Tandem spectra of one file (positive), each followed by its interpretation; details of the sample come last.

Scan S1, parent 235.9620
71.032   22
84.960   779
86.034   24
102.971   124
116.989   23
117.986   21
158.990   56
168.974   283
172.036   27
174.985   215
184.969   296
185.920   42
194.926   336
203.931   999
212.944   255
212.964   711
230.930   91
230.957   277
Likely inorganic or metal-containing ion. Estimated probability 0.65. Retention time: 2.0 min.

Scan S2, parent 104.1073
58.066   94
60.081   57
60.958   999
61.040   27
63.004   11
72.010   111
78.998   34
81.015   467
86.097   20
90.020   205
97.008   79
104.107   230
Best ion formula, uncertain: C5H14NO+. Much of the strong signal is not assigned to this ion. Retention time: 4.4 min.

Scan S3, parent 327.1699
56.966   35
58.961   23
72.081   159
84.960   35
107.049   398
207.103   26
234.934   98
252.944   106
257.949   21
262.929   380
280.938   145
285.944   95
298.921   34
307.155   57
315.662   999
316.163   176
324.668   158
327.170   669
By mass alone: 107.049 C7H7O+, 72.081 C4H10N+. Retention time: 5.1 min.

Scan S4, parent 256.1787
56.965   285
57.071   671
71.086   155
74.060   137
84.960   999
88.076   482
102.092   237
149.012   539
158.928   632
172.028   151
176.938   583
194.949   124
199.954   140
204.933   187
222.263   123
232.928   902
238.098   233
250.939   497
By mass alone: 71.086 C5H11+, 57.071 C4H9+. Retention time: 7.9 min.

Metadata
Acquired on: Q Exactive Plus
Preparation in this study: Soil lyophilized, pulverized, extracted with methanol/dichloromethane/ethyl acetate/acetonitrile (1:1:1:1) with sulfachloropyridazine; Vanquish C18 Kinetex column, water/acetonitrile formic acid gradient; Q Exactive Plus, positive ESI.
Material: backyard soil
Method: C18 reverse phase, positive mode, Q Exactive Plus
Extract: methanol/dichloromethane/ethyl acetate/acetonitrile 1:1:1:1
Setting: city: Ardmore
State: AL
Dataset: Universtiy of Oklahoma USA soils 2019
Keywords: soil, citizen science
